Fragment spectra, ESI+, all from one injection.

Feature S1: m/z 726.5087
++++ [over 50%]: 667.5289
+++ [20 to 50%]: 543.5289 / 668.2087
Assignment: Ion formula probably C38H74NNaO8P+. A better scan would help confirm this. Much of the strong signal is not assigned to this ion. tR 985 s.

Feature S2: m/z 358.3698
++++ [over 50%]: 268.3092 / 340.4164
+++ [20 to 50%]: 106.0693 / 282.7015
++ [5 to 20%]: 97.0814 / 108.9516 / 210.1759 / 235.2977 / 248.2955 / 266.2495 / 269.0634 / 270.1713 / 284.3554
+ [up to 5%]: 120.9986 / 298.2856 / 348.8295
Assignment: Ion formula probably C22H48NO2+. tR 981 s.

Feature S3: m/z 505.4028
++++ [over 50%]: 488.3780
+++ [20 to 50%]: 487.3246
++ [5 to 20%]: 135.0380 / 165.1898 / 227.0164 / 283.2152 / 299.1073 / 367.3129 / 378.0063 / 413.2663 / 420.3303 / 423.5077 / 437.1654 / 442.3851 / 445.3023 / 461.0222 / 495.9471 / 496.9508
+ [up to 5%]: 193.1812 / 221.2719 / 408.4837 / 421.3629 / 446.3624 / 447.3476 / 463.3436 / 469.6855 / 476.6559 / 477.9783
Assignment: Ion formula probably C30H53N2O4+. tR 990 s.

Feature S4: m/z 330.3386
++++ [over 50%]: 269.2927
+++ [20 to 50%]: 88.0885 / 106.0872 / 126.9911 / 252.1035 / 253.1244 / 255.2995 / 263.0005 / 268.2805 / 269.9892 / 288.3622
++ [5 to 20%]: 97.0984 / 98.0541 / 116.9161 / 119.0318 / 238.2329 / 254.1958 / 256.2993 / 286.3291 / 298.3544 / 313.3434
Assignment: Ion formula probably C20H44NO2+. Much of the strong signal is not assigned to this ion. tR 985 s.

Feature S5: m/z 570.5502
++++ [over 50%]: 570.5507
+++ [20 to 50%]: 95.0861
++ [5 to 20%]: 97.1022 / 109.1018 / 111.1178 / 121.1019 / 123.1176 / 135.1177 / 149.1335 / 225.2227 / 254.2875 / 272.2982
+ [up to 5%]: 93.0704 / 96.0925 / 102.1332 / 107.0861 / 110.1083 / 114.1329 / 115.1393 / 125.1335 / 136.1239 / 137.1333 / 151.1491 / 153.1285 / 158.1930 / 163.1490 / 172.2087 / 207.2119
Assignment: By mass alone: 149.1335 C11H17+, 135.1177 C10H15+, 123.1176 C9H15+, 121.1019 C9H13+, 111.1178 C8H15+, 109.1018 C8H13+, 97.1022 C7H13+, 95.0861 C7H11+. tR 977 s.

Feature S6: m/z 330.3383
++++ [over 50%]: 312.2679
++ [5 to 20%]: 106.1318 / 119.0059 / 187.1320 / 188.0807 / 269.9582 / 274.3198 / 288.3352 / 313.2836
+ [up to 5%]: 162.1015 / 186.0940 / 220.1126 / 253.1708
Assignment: Ion formula probably C20H44NO2+. Much of the strong signal is not assigned to this ion. tR 975 s.

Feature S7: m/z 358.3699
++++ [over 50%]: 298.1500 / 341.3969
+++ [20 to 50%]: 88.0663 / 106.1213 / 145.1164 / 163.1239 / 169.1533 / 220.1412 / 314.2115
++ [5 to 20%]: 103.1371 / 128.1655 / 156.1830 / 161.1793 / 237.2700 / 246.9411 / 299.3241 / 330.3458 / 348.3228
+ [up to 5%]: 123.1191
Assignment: Ion formula probably C22H48NO2+. tR 990 s.

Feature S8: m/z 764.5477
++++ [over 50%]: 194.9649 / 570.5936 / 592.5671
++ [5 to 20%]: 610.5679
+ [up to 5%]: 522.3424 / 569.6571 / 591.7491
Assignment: Ion formula probably C40H79NO10P+. A better scan would help confirm this. tR 971 s.

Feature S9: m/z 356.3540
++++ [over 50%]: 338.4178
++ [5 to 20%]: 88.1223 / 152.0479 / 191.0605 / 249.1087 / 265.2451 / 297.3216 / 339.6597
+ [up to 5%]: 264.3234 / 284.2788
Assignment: Ion formula C22H46NO2+; adduct and structure open. Much of the strong signal is not assigned to this ion. tR 975 s.

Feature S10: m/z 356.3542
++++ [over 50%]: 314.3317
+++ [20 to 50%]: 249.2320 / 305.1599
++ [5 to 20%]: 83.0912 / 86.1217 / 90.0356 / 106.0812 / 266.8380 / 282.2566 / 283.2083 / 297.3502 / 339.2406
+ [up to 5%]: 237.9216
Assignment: Ion formula C22H46NO2+; adduct and structure open. Much of the strong signal is not assigned to this ion. tR 994 s.

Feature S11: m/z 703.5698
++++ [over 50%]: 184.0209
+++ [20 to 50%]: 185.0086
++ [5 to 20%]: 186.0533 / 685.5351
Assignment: Ion formula probably C47H75O4+. A better scan would help confirm this. Much of the strong signal is not assigned to this ion. tR 992 s.

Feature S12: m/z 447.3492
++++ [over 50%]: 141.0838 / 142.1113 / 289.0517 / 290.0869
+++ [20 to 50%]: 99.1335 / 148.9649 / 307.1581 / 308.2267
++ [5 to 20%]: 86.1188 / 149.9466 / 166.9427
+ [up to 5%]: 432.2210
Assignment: Ion formula C28H47O4+; adduct and structure open. A better scan would help confirm this. Much of the strong signal is not assigned to this ion. tR 983 s.

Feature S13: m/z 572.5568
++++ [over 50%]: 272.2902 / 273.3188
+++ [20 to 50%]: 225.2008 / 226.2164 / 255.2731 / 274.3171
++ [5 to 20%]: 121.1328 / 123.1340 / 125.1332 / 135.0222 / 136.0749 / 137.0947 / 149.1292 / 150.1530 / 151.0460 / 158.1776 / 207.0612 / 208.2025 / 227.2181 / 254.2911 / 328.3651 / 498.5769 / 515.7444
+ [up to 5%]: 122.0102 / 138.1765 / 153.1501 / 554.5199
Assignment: By mass alone: 149.1292 C6H17N2O2+, 125.1332 C9H17+. tR 978 s.

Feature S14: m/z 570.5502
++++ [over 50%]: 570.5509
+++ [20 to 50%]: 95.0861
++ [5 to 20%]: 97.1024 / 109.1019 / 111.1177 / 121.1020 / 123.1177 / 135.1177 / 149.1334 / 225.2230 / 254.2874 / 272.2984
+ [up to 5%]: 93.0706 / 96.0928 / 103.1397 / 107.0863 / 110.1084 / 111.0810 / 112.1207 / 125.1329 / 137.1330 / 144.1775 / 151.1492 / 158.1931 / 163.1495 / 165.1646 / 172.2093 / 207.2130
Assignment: Ion formula probably C35H72NO4+. A better scan would help confirm this. Estimated probability 0.61. tR 988 s.

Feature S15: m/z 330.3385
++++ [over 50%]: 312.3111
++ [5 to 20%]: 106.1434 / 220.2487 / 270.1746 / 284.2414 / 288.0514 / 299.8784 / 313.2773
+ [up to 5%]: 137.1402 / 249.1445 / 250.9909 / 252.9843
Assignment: Ion formula probably C20H44NO2+. Much of the strong signal is not assigned to this ion. tR 994 s.

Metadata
Organism: Homo sapiens
Instrument: LTQ Orbitrap Velos
Strain: HEK293T
Material: cells
Time: 48 h
Treatment: viral protein NSP6 plasmid
Dataset: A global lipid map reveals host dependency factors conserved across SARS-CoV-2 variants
